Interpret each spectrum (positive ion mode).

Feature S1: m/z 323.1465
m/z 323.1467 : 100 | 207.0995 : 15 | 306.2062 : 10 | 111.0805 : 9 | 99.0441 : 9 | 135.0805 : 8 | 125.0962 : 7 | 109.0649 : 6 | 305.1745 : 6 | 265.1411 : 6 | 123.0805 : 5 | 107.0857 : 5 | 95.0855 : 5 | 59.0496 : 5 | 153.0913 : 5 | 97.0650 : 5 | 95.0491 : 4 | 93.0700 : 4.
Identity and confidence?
Likely formula C15H24O6 ([M+Na]+, ion C15H24NaO6+). Confidence 0.80. RT 145 s.
Peak formulas, by exact mass: m/z 59.0496 C3H7O+ | m/z 93.0700 C7H9+ | m/z 95.0491 C6H7O+ | m/z 95.0855 C7H11+ | m/z 97.0650 C6H9O+ | m/z 99.0441 C5H7O2+ | m/z 107.0857 C8H11+ | m/z 109.0649 C7H9O+ | m/z 111.0805 C7H11O+ | m/z 135.0805 C9H11O+ | m/z 153.0913 C9H13O2+ | m/z 207.0995 C10H16NaO3+ | m/z 265.1411 C13H22NaO4+ | m/z 323.1467 C15H24NaO6+ (precursor)

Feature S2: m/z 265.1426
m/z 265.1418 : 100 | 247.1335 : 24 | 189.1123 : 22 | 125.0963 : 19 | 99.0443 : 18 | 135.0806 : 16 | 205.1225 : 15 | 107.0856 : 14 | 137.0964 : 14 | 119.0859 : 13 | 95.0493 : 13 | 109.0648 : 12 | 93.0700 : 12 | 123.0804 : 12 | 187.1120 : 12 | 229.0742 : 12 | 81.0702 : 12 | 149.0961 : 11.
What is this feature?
Ion formula C15H21O4+; adduct and structure open. A better scan would help confirm this. Confidence 0.92. RT 146 s.
Peak formulas, by exact mass: m/z 81.0702 C6H9+ | m/z 93.0700 C7H9+ | m/z 95.0493 C6H7O+ | m/z 99.0443 C5H7O2+ | m/z 107.0856 C8H11+ | m/z 109.0648 C7H9O+ | m/z 119.0859 C9H11+ | m/z 135.0806 C9H11O+ | m/z 137.0964 C9H13O+ | m/z 149.0961 C10H13O+ | m/z 187.1120 C13H15O+ | m/z 189.1123 C9H17O4+ | m/z 205.1225 C13H17O2+ | m/z 247.1335 C15H19O3+ | m/z 265.1418 C15H21O4+ (precursor)

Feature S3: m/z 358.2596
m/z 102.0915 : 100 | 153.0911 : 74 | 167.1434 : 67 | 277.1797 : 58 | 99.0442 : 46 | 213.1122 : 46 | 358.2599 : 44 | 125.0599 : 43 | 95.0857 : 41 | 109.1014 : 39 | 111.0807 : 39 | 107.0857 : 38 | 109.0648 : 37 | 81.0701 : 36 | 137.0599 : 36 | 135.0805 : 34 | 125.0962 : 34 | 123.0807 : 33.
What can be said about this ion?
Tentative composition C19H36NO5+. A better scan would help confirm this. Confidence 0.79. RT 146 s.
Peak formulas, by exact mass: m/z 81.0701 C6H9+ | m/z 95.0857 C7H11+ | m/z 99.0442 C5H7O2+ | m/z 107.0857 C8H11+ | m/z 109.0648 C7H9O+ | m/z 109.1014 C8H13+ | m/z 111.0807 C7H11O+ | m/z 125.0599 C7H9O2+ | m/z 135.0805 C9H11O+ | m/z 137.0599 C8H9O2+ | m/z 153.0911 C9H13O2+ | m/z 167.1434 C11H19O+ | m/z 213.1122 C11H17O4+ | m/z 277.1797 C17H25O3+ | m/z 358.2599 C19H36NO5+ (precursor)

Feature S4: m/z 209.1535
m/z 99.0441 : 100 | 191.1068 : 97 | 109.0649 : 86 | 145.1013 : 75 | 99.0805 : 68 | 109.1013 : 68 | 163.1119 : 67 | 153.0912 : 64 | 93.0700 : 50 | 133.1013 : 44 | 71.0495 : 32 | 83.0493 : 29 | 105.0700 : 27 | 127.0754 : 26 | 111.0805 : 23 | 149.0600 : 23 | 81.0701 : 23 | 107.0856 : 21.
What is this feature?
Likely formula C13H20O2 ([M+H]+, ion C13H21O2+). Confidence 0.85. RT 147 s.
Peak formulas, by exact mass: m/z 71.0495 C4H7O+ | m/z 81.0701 C6H9+ | m/z 83.0493 C5H7O+ | m/z 93.0700 C7H9+ | m/z 99.0441 C5H7O2+ | m/z 99.0805 C6H11O+ | m/z 105.0700 C8H9+ | m/z 107.0856 C8H11+ | m/z 109.0649 C7H9O+ | m/z 109.1013 C8H13+ | m/z 111.0805 C7H11O+ | m/z 127.0754 C7H11O2+ | m/z 133.1013 C10H13+ | m/z 145.1013 C11H13+ | m/z 153.0912 C9H13O2+ | m/z 163.1119 C11H15O+

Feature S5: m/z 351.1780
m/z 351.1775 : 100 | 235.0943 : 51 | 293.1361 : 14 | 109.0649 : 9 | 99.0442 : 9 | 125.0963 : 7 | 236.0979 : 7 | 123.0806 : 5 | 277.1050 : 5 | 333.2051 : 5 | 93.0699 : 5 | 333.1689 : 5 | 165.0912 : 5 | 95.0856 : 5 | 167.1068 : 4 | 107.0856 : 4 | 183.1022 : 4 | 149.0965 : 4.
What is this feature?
Likely formula C17H28O6 ([M+Na]+, ion C17H28NaO6+). A better scan would help confirm this. Confidence 0.83. RT 149 s.
Peak formulas, by exact mass: m/z 93.0699 C7H9+ | m/z 95.0856 C7H11+ | m/z 99.0442 C5H7O2+ | m/z 107.0856 C8H11+ | m/z 109.0649 C7H9O+ | m/z 149.0965 C10H13O+ | m/z 165.0912 C10H13O2+ | m/z 167.1068 C10H15O2+ | m/z 183.1022 C10H15O3+ | m/z 235.0943 C11H16NaO4+ | m/z 277.1050 C13H18NaO5+ | m/z 293.1361 C14H22NaO5+ | m/z 333.1689 C17H26NaO5+ | m/z 351.1775 C17H28NaO6+ (precursor)

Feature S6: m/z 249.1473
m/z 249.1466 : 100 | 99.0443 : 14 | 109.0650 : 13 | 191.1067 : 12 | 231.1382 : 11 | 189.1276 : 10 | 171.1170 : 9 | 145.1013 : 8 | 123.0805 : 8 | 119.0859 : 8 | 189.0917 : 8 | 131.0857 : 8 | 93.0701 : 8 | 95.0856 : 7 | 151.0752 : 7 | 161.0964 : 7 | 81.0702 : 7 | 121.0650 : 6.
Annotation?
Likely formula C13H22O3 ([M+Na]+, ion C13H22NaO3+). This ion alone may not settle the call. Confidence 0.77. RT 149 s.
Peak formulas, by exact mass: m/z 81.0702 C6H9+ | m/z 93.0701 C7H9+ | m/z 95.0856 C7H11+ | m/z 99.0443 C5H7O2+ | m/z 109.0650 C7H9O+ | m/z 119.0859 C9H11+ | m/z 121.0650 C8H9O+ | m/z 131.0857 C10H11+ | m/z 145.1013 C11H13+ | m/z 151.0752 C9H11O2+ | m/z 161.0964 C11H13O+ | m/z 171.1170 C13H15+ | m/z 189.1276 C13H17O+ | m/z 249.1466 C13H22NaO3+ (precursor)

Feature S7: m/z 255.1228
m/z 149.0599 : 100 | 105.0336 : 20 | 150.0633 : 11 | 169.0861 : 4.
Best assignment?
[M+H]+ of C13H18O5, probably 2-[2-(2-hydroxyethoxy)ethoxy]ethyl benzoate, O=C(OCCOCCOCCO)c1ccccc1. Likely class: Benzene and substituted derivatives. Confidence 0.79. RT 149 s.
Possible structures for C13H18O5 [M+H]+ (probability): 2-[2-(2-hydroxyethoxy)ethoxy]ethyl benzoate, O=C(OCCOCCOCCO)c1ccccc1, p=0.79 | other, p=0.21
Peak formulas, by exact mass: m/z 105.0336 C7H5O+ benzoyl | m/z 149.0599 C9H9O2+ (*CCOC(=O)c1ccccc1) | m/z 169.0861 C9H13O3+

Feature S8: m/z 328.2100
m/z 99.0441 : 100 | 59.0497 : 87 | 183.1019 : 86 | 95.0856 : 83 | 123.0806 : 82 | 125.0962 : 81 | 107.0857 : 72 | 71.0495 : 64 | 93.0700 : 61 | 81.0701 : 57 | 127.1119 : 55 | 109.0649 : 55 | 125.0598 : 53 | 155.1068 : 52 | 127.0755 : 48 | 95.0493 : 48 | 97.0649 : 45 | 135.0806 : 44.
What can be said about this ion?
Tentative composition C17H30NO5+. This ion alone may not settle the call. Confidence 0.67. RT 149 s.
Peak formulas, by exact mass: m/z 59.0497 C3H7O+ | m/z 71.0495 C4H7O+ | m/z 81.0701 C6H9+ | m/z 93.0700 C7H9+ | m/z 95.0493 C6H7O+ | m/z 95.0856 C7H11+ | m/z 97.0649 C6H9O+ | m/z 99.0441 C5H7O2+ | m/z 107.0857 C8H11+ | m/z 109.0649 C7H9O+ | m/z 125.0598 C7H9O2+ | m/z 127.0755 C7H11O2+ | m/z 127.1119 C8H15O+ | m/z 135.0806 C9H11O+ | m/z 155.1068 C9H15O2+ | m/z 183.1019 C10H15O3+

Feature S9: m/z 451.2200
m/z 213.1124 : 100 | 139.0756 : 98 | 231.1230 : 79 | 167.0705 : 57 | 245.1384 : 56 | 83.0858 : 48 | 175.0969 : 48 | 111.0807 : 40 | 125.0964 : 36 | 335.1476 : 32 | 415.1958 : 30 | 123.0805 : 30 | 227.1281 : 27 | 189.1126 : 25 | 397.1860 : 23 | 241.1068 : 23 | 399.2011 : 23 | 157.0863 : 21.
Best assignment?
Ranked ion formulas (unconfirmed): C20H35O11+ 0.23. Low-mass fragments fit 83.0858 C6H11+. RT 150 s.

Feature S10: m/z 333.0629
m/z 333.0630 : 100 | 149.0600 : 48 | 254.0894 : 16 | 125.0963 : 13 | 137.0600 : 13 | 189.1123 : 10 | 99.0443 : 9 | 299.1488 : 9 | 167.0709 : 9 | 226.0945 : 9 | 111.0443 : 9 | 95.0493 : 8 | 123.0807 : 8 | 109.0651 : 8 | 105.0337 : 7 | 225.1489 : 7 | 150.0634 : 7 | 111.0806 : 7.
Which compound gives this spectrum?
Tentatively Sulfadimethoxine, COc1cc(NS(=O)(=O)c2ccc(N)cc2)nc(OC)n1 (C12H14N4O4S, [M+Na]+). Likely class: Benzene and substituted derivatives. This ion alone may not settle the call. Confidence 0.55. RT 150 s.
Peak formulas, by exact mass: m/z 95.0493 C6H7O+ | m/z 99.0443 C5H7O2+ | m/z 105.0337 C7H5O+ | m/z 109.0651 C7H9O+ | m/z 111.0443 C6H7O2+ | m/z 111.0806 C7H11O+ | m/z 137.0600 C8H9O2+ | m/z 149.0600 C9H9O2+ | m/z 167.0709 C9H11O3+ | m/z 226.0945 C11H13N3NaO+ | m/z 254.0894 C12H13N3NaO2+ | m/z 333.0630 C12H14N4NaO4S+ (precursor)

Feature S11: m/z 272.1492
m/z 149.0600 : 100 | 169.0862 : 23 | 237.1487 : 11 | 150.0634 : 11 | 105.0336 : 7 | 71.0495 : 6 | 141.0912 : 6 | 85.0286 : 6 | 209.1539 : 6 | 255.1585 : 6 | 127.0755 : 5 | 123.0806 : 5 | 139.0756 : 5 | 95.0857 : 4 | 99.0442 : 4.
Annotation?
Tentatively 2-[2-(2-hydroxyethoxy)ethoxy]ethyl benzoate, O=C(OCCOCCOCCO)c1ccccc1 (C13H18O5, [M+NH4]+). Likely class: Benzene and substituted derivatives. Confidence 0.57. RT 150 s.
Possible structures for C13H18O5 [M+NH4]+ (probability): 2-[2-(2-hydroxyethoxy)ethoxy]ethyl benzoate, O=C(OCCOCCOCCO)c1ccccc1, p=0.57 | other, p=0.43
Peak formulas, by exact mass: m/z 71.0495 C4H7O+ | m/z 85.0286 C4H5O2+ | m/z 95.0857 C7H11+ | m/z 99.0442 C5H7O2+ | m/z 105.0336 C7H5O+ | m/z 127.0755 C7H11O2+ | m/z 139.0756 C8H11O2+ | m/z 141.0912 C8H13O2+ | m/z 149.0600 C9H9O2+ | m/z 169.0862 C9H13O3+

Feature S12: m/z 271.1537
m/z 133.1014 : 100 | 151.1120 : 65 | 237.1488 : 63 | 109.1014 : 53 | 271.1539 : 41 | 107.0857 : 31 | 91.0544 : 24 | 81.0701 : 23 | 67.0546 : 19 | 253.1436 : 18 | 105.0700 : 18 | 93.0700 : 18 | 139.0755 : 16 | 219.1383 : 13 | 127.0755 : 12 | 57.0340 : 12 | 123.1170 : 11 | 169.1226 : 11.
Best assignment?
Tentative composition C14H23O5+. A better scan would help confirm this. Confidence 0.71. RT 152 s.
Peak formulas, by exact mass: m/z 57.0340 C3H5O+ | m/z 67.0546 C5H7+ | m/z 81.0701 C6H9+ | m/z 91.0544 C7H7+ | m/z 93.0700 C7H9+ | m/z 105.0700 C8H9+ | m/z 107.0857 C8H11+ | m/z 109.1014 C8H13+ | m/z 123.1170 C9H15+ | m/z 127.0755 C7H11O2+ | m/z 133.1014 C10H13+ | m/z 139.0755 C8H11O2+ | m/z 151.1120 C10H15O+ | m/z 169.1226 C10H17O2+ | m/z 253.1436 C14H21O4+ | m/z 271.1539 C14H23O5+ (precursor)

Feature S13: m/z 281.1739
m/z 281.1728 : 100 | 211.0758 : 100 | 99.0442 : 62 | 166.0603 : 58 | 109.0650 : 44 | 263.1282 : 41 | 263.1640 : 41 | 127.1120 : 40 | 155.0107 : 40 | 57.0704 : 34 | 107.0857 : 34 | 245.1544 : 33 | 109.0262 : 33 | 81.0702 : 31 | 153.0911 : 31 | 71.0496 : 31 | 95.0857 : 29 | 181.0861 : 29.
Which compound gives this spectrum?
Ion formula C16H25O4+; adduct and structure open. A better scan would help confirm this. Confidence 0.96. RT 152 s.
Peak formulas, by exact mass: m/z 57.0704 C4H9+ | m/z 71.0496 C4H7O+ | m/z 81.0702 C6H9+ | m/z 95.0857 C7H11+ | m/z 99.0442 C5H7O2+ | m/z 107.0857 C8H11+ | m/z 109.0650 C7H9O+ | m/z 127.1120 C8H15O+ | m/z 153.0911 C9H13O2+ | m/z 181.0861 C10H13O3+ | m/z 245.1544 C16H21O2+ | m/z 263.1640 C16H23O3+ | m/z 281.1728 C16H25O4+ (precursor)

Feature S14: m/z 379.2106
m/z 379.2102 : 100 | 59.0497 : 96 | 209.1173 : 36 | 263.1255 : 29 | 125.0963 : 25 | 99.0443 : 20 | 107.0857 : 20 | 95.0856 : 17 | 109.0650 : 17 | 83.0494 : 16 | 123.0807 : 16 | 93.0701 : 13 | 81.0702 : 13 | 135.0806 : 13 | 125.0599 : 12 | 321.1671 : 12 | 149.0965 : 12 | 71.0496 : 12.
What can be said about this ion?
Low-mass fragments fit 107.0857 C8H11+, 95.0856 C7H11+, 93.0701 C7H9+, 81.0702 C6H9+, 59.0497 C3H7O+. RT 152 s.

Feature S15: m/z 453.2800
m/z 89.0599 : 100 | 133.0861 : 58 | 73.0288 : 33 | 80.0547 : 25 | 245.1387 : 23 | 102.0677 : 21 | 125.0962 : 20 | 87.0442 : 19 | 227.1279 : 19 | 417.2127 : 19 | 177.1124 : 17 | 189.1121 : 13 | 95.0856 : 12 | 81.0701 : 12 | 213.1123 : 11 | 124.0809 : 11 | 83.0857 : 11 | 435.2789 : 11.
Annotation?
Low-mass fragments fit 95.0856 C7H11+, 89.0599 C4H9O2+, 87.0442 C4H7O2+, 83.0857 C6H11+, 81.0701 C6H9+, 73.0288 C3H5O2+. RT 153 s.

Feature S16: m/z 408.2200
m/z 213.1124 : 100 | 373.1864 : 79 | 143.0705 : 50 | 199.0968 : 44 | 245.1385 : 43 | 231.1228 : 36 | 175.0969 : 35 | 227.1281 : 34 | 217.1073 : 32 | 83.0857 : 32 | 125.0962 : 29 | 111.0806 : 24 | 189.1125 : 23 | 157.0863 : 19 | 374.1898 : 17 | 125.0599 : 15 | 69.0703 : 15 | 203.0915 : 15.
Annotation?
Tentative composition C18H34NO9+. RT 153 s.
Peak formulas, by exact mass: m/z 69.0703 C5H9+ | m/z 83.0857 C6H11+ | m/z 111.0806 C7H11O+ | m/z 125.0599 C7H9O2+ | m/z 143.0705 C7H11O3+ | m/z 157.0863 C8H13O3+ | m/z 175.0969 C8H15O4+ | m/z 189.1125 C9H17O4+ | m/z 199.0968 C10H15O4+ | m/z 203.0915 C9H15O5+ | m/z 213.1124 C11H17O4+ | m/z 217.1073 C10H17O5+ | m/z 227.1281 C12H19O4+ | m/z 231.1228 C11H19O5+ | m/z 245.1385 C12H21O5+ | m/z 373.1864 C18H29O8+

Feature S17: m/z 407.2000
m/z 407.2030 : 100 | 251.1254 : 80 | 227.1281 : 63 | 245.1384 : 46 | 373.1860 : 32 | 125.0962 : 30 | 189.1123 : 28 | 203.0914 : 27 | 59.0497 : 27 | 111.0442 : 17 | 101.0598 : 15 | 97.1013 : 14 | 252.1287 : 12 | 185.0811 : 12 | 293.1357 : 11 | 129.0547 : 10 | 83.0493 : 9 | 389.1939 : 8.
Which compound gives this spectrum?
Low-mass fragments fit 97.1013 C7H13+, 59.0497 C3H7O+. RT 155 s.

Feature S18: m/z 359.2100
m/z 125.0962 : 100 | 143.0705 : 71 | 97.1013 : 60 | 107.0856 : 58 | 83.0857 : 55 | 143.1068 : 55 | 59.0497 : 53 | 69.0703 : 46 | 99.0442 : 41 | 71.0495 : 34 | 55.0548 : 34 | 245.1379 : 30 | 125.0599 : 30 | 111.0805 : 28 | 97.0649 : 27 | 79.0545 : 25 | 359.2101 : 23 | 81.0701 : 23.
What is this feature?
Low-mass fragments fit 107.0856 C8H11+, 97.1013 C7H13+, 83.0857 C6H11+, 81.0701 C6H9+, 79.0545 C6H7+, 69.0703 C5H9+, 59.0497 C3H7O+, 55.0548 C4H7+. RT 156 s.

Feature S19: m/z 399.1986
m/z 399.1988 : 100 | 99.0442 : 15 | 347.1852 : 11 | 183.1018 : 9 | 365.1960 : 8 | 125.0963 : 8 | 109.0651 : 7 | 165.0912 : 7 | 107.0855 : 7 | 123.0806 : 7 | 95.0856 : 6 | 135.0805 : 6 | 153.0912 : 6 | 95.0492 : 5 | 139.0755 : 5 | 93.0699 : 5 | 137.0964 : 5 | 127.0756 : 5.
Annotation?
Tentative composition C18H32NaO8+. RT 156 s.
Peak formulas, by exact mass: m/z 93.0699 C7H9+ | m/z 95.0492 C6H7O+ | m/z 95.0856 C7H11+ | m/z 99.0442 C5H7O2+ | m/z 107.0855 C8H11+ | m/z 109.0651 C7H9O+ | m/z 127.0756 C7H11O2+ | m/z 135.0805 C9H11O+ | m/z 137.0964 C9H13O+ | m/z 139.0755 C8H11O2+ | m/z 153.0912 C9H13O2+ | m/z 165.0912 C10H13O2+ | m/z 183.1018 C10H15O3+ | m/z 399.1988 C18H32NaO8+ (precursor)

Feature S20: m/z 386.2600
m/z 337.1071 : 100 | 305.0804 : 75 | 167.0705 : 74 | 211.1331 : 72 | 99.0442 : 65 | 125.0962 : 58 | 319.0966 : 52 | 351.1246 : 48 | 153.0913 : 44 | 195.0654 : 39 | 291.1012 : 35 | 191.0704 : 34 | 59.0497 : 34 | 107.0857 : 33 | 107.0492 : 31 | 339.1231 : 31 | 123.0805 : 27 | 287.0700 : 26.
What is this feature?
Low-mass fragments fit 107.0857 C8H11+, 59.0497 C3H7O+. RT 157 s.

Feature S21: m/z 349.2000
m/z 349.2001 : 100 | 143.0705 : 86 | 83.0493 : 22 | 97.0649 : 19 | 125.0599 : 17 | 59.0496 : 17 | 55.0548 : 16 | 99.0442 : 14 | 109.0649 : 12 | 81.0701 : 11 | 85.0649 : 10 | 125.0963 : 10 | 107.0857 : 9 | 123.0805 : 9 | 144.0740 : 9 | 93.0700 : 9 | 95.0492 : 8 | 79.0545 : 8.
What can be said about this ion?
Tentative composition C20H29O5+. A better scan would help confirm this. Confidence 0.82. RT 157 s.
Peak formulas, by exact mass: m/z 55.0548 C4H7+ | m/z 59.0496 C3H7O+ | m/z 79.0545 C6H7+ | m/z 81.0701 C6H9+ | m/z 83.0493 C5H7O+ | m/z 85.0649 C5H9O+ | m/z 93.0700 C7H9+ | m/z 95.0492 C6H7O+ | m/z 97.0649 C6H9O+ | m/z 99.0442 C5H7O2+ | m/z 107.0857 C8H11+ | m/z 109.0649 C7H9O+ | m/z 125.0599 C7H9O2+ | m/z 143.0705 C7H11O3+ | m/z 349.2001 C20H29O5+ (precursor)

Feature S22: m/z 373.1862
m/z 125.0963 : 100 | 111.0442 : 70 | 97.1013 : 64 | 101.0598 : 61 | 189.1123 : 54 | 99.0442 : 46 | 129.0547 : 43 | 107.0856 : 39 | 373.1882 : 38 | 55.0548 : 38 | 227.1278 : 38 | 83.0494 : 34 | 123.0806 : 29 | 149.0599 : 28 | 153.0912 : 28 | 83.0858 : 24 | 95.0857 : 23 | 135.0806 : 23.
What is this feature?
Ranked ion formulas (unconfirmed): C18H29O8+ 0.61. If C18H29O8+: peaks explained: 227.1278 C12H19O4+, 189.1123 C9H17O4+, 153.0912 C9H13O2+, 149.0599 C9H9O2+, 135.0806 C9H11O+, 129.0547 C6H9O3+, 111.0442 C6H7O2+, 107.0856 C8H11+, 101.0598 C5H9O2+, 99.0442 C5H7O2+, 97.1013 C7H13+, 95.0857 C7H11+, 83.0858 C6H11+, 83.0494 C5H7O+, 55.0548 C4H7+. Mass differences fit C6H10O4 to 227.1278. RT 157 s.

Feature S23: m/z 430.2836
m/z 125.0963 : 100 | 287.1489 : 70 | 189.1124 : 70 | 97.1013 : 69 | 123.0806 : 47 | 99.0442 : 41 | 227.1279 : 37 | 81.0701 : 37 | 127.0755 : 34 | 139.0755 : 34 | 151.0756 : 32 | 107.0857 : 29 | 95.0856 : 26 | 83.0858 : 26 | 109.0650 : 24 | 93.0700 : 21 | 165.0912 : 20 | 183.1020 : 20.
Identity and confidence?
Likely formula C22H36O7 ([M+NH4]+, ion C22H40NO7+). Confidence 0.89. RT 158 s.
Peak formulas, by exact mass: m/z 81.0701 C6H9+ | m/z 83.0858 C6H11+ | m/z 93.0700 C7H9+ | m/z 95.0856 C7H11+ | m/z 97.1013 C7H13+ | m/z 99.0442 C5H7O2+ | m/z 107.0857 C8H11+ | m/z 109.0650 C7H9O+ | m/z 127.0755 C7H11O2+ | m/z 139.0755 C8H11O2+ | m/z 151.0756 C9H11O2+ | m/z 165.0912 C10H13O2+ | m/z 183.1020 C10H15O3+ | m/z 189.1124 C9H17O4+ | m/z 227.1279 C12H19O4+ | m/z 287.1489 C14H23O6+

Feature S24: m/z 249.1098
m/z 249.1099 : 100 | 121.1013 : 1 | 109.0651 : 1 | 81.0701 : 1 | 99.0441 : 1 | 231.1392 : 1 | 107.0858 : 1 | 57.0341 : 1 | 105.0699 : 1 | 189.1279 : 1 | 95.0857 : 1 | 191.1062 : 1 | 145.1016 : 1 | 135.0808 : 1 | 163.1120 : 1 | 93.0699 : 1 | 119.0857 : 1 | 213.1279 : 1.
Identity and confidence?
Tentative composition C12H18NaO4+. Confidence 0.84. RT 158 s.
Peak formulas, by exact mass: m/z 57.0341 C3H5O+ | m/z 81.0701 C6H9+ | m/z 93.0699 C7H9+ | m/z 95.0857 C7H11+ | m/z 99.0441 C5H7O2+ | m/z 105.0699 C8H9+ | m/z 107.0858 C8H11+ | m/z 109.0651 C7H9O+ | m/z 119.0857 C9H11+ | m/z 121.1013 C9H13+ | m/z 135.0808 C9H11O+ | m/z 145.1016 C11H13+ | m/z 163.1120 C11H15O+ | m/z 191.1062 C12H15O2+ | m/z 249.1099 C12H18NaO4+ (precursor)

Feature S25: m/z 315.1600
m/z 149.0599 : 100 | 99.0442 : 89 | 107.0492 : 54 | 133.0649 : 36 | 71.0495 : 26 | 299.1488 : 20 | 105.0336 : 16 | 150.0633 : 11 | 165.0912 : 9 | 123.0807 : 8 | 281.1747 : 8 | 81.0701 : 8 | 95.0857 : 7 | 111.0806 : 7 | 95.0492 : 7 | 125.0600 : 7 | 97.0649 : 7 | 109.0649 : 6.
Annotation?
[M+H]+ of C19H22O4; probably Platyphyllonol, O=C(CCc1ccc(O)cc1)CC(O)CCc1ccc(O)cc1 or a near isomer. Confidence 0.77. RT 158 s.
Possible structures for C19H22O4 [M+H]+ (probability): Platyphyllonol, O=C(CCc1ccc(O)cc1)CC(O)CCc1ccc(O)cc1, p=0.37 | other, p=0.63
Peak formulas, by exact mass: m/z 71.0495 C4H7O+ | m/z 81.0701 C6H9+ | m/z 95.0492 C6H7O+ | m/z 95.0857 C7H11+ | m/z 97.0649 C6H9O+ | m/z 99.0442 C5H7O2+ | m/z 105.0336 C7H5O+ | m/z 107.0492 C7H7O+ | m/z 109.0649 C7H9O+ | m/z 111.0806 C7H11O+ | m/z 125.0600 C7H9O2+ | m/z 133.0649 C9H9O+ | m/z 149.0599 C9H9O2+ | m/z 165.0912 C10H13O2+

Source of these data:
Source: Homo sapiens
Mass spectrometer: Q Exactive
Extract: ethanol-water (9:1)
Time: day 3
Material: arm skin swab
Method: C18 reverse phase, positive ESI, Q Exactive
Keywords: SEED, untargeted metabolomics, fecal
MassIVE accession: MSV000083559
